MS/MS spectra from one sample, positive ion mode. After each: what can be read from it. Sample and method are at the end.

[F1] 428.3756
309.279 | 100 C20H37O2+
310.281 | 31
311.284 | 3
428.372 | 16 precursor
ID: [M]+ of C25H50NO4; a weak lead is CCCCCCCCC=CCCCCCCCC(=O)OCC[N+](C)(CCO)CCO or something close to it. Estimated probability 0.59. RT = 8.1 min.
Chance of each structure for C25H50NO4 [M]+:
CCCCCCCCC=CCCCCCCCC(=O)OCC[N+](C)(CCO)CCO 0.59
none of these 0.41

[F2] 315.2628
137.131 | 3
155.142 | 16 C10H19O+
197.151 | 3
212.200 | 100 C13H26NO+
213.203 | 14
ID: [M+H]+ of C17H34N2O3; best candidate, uncertain: 2-[3-(decanoylamino)propyl-dimethylazaniumyl]acetate, CCCCCCCCCC(=O)NCCC[N+](C)(C)CC(=O)[O-]. Estimated probability 0.54. RT = 5.1 min.
Chance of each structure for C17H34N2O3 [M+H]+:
2-[3-(decanoylamino)propyl-dimethylazaniumyl]acetate, CCCCCCCCCC(=O)NCCC[N+](C)(C)CC(=O)[O-] 0.54
none of these 0.46

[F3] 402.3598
283.265 | 100 C18H35O2+
283.815 | 4
284.266 | 44
285.268 | 4
402.357 | 17 precursor
ID: Likely 2-hexadecanoyloxyethyl-bis(2-hydroxyethyl)-methylazanium, CCCCCCCCCCCCCCCC(=O)OCC[N+](C)(CCO)CCO or a close isomer (C23H48NO4, [M]+). Estimated probability 0.70. RT = 7.8 min.
Chance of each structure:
2-hexadecanoyloxyethyl-bis(2-hydroxyethyl)-methylazanium, CCCCCCCCCCCCCCCC(=O)OCC[N+](C)(CCO)CCO as [M]+ 0.70
2-[2-[2-(methylamino)ethoxy]ethoxy]ethyl hexadecanoate, CCCCCCCCCCCCCCCC(=O)OCCOCCOCCNC as [M+H]+ 0.03
none of these 0.27

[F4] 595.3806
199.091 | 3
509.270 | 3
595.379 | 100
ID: Ion formula probably C33H55O9+. A better scan would help confirm this. RT = 8.2 min

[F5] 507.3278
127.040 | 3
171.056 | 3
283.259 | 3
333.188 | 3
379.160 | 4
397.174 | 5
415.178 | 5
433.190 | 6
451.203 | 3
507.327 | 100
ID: The ion is C29H47O7+. A better scan would help confirm this. RT = 8.2 min

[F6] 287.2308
109.102 | 3
127.111 | 14 C8H15O+ from *C(=O)CCCCCCC
169.124 | 2
184.169 | 100 C11H22NO+ from *CCCNC(=O)CCCCCCC
185.173 | 15
ID: [M+H]+ of C15H30N2O3, probably carboxymethyl-dimethyl-[3-(octanoylamino)propyl]azanium, CCCCCCCC(=O)NCCC[N+](C)(C)CC(=O)[O-]. A better scan would help confirm this. Estimated probability 0.75. RT = 4.1 min.
Chance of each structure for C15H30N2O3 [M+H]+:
carboxymethyl-dimethyl-[3-(octanoylamino)propyl]azanium, CCCCCCCC(=O)NCCC[N+](C)(C)CC(=O)[O-] 0.75
none of these 0.25

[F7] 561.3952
201.111 | 31
202.116 | 10
283.262 | 35 C18H35O2+
284.267 | 16
285.271 | 4
558.433 | 4
559.432 | 4
561.394 | 100 precursor
ID: Ion formula probably C28H58NaO9+. A better scan would help confirm this. Estimated probability 0.81. RT = 8.4 min.
Chance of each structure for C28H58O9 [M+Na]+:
Octaethylene glycol monododecyl ether, CCCCCCCCCCCCOCCOCCOCCOCCOCCOCCOCCOCCO 0.19
none of these 0.81

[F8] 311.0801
92.051 | 6 C6H6N+ from *c1ccc(N)cc1
108.045 | 28 C6H6NO+
109.048 | 3
124.051 | 4
127.050 | 2
140.044 | 2
141.053 | 5
154.060 | 13 C6H8N3O2+ from *Nc1cc(OC)nc(OC)n1
155.066 | 6
156.010 | 33 C6H6NO2S+ from *S(=O)(=O)c1ccc(N)cc1
156.076 | 100 C6H10N3O2+ from *Nc1cc(OC)nc(OC)n1
157.014 | 4
157.045 | 3
157.078 | 6
173.056 | 12 C6H9N2O4+
218.022 | 9
230.080 | 6
245.103 | 11 C12H13N4O2+
246.100 | 2
311.079 | 17 precursor
ID: [M+H]+ of C12H14N4O4S, probably Sulfadimethoxine, COc1cc(NS(=O)(=O)c2ccc(N)cc2)nc(OC)n1. Class: Benzene and substituted derivatives. Estimated probability 0.78. RT = 4.3 min.
Chance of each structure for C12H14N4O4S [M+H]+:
Sulfadimethoxine, COc1cc(NS(=O)(=O)c2ccc(N)cc2)nc(OC)n1 0.78
sulphamoprine, COc1cc(OC)nc(NS(=O)(=O)c2ccc(N)cc2)n1 0.09
Sulfadoxine, COc1ncnc(NS(=O)(=O)c2ccc(N)cc2)c1OC 0.05
none of these 0.08

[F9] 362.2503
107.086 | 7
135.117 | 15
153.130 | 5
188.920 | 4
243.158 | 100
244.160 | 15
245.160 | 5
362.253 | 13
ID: Ranked ion formulas (unconfirmed): C18H36NO6+ 0.09. RT = 4.2 min

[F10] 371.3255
109.102 | 2
211.203 | 3
253.214 | 18 C16H29O2+
254.215 | 2
268.262 | 100 C17H34NO+
269.265 | 15
270.269 | 2
ID: Ion formula probably C21H43N2O3+. Estimated probability 0.73. RT = 6.7 min

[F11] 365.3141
128.069 | 8 C6H10NO2+
166.123 | 7 C10H16NO+
182.189 | 69 C12H24N+
183.195 | 5
188.921 | 8
301.133 | 5
365.314 | 100 precursor
ID: Likely formula C22H40N2O2 ([M+H]+, ion C22H41N2O2+). Estimated probability 0.89. RT = 5.9 min.
Chance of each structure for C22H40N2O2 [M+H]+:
CCCCCCN1C(=O)C2(CC(C)(C)NC(C)(C)C2)OC12CCCCC2 0.25
CC1(C)CC2(CC(C)(C)N1)OC1(CCCCCCCCCCC1)NC2=O 0.23
CCCCCCCCC1CC2(C1)NC(=O)C1(CC(C)(C)NC(C)(C)C1)O2 0.06
CC1(C)NCCC2(OC3(CCCCCCCCCCC3)NC2=O)C1(C)C 0.05
none of these 0.41

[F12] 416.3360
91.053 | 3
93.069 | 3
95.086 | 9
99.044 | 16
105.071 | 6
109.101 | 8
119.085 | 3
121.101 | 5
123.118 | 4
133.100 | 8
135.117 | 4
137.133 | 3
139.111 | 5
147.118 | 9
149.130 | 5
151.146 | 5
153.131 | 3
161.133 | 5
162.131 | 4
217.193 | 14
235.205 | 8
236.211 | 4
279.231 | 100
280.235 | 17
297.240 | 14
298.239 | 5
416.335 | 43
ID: Ion formula probably C23H46NO5+. Some main peaks are unassigned, so the spectrum may be mixed. RT = 5.8 min

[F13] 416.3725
297.277 | 100 C19H37O2+
298.280 | 26
299.282 | 4
416.372 | 10 precursor
ID: Ion formula probably C24H50NO4+. Estimated probability 0.75. RT = 8.2 min.
Chance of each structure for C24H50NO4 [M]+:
CCCCCCCCCCCCCCCCC(=O)OCC[N+](C)(CCO)CCO (in silico) 0.11
none of these 0.89

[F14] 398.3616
109.100 | 3
233.067 | 2
309.277 | 100 C20H37O2+
310.280 | 23
311.279 | 5
339.290 | 5 C21H39O3+
398.361 | 19 precursor
ID: [M]+ of C24H48NO3; a weak lead is CCCCCCCCC=CCCCCCCCC(=O)OCC[N+](C)(C)CCO or something close to it. Class: Fatty Acyls. Estimated probability 0.58. RT = 8.3 min.
Chance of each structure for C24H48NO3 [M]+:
CCCCCCCCC=CCCCCCCCC(=O)OCC[N+](C)(C)CCO 0.58
none of these 0.42

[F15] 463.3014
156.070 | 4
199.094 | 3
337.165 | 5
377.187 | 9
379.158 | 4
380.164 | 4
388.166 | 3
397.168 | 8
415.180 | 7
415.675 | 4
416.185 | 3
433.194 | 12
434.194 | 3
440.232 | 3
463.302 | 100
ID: Ion formula probably C25H44NaO6+. This ion alone may not settle the call. RT = 8.2 min

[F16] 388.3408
269.246 | 100 C17H33O2+
270.249 | 21
271.252 | 3
388.342 | 10 precursor
ID: Likely formula C22H46NO4 ([M]+, ion C22H46NO4+). Estimated probability 0.73. RT = 7.5 min.
Chance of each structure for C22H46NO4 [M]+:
CCCCCCCCCCCCCCC(=O)OCC[N+](C)(CCO)CCO (in silico) 0.14
CCCCCCCCCCCCCC(=O)OCCC[N+](C)(CCO)CCO (in silico) 0.03
none of these 0.83

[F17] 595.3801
509.271 | 4 C27H41O9+
510.287 | 3
595.379 | 100 precursor
ID: Ion formula probably C33H55O9+. A better scan would help confirm this. Estimated probability 0.90. RT = 8.1 min

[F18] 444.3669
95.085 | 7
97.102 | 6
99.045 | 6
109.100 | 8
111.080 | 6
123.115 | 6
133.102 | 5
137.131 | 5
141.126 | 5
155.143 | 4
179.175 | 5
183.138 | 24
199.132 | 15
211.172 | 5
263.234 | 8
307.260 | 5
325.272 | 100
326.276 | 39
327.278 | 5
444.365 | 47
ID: Low-mass fragments fit 133.102 C10H13+, 97.102 C7H13+. RT = 7.1 min

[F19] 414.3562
136.921 | 14
281.246 | 12 C18H33O2+
282.248 | 5
295.260 | 100 C19H35O2+
296.266 | 36
297.263 | 6
333.138 | 8
369.163 | 17
371.160 | 13
414.355 | 14 precursor
ID: Ion formula probably C24H48NO4+. Estimated probability 0.78. RT = 7.8 min.
Chance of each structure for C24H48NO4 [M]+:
2-(3-acetyloxyheptadecanoyloxy)ethyl-trimethylazanium, CCCCCCCCCCCCCCC(CC(=O)OCC[N+](C)(C)C)OC(C)=O 0.12
none of these 0.88

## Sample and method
Source given for the study: Homo sapiens
MS platform: maXis
Material: child mattress dust
Health: asthma
Project: Mattress Dust
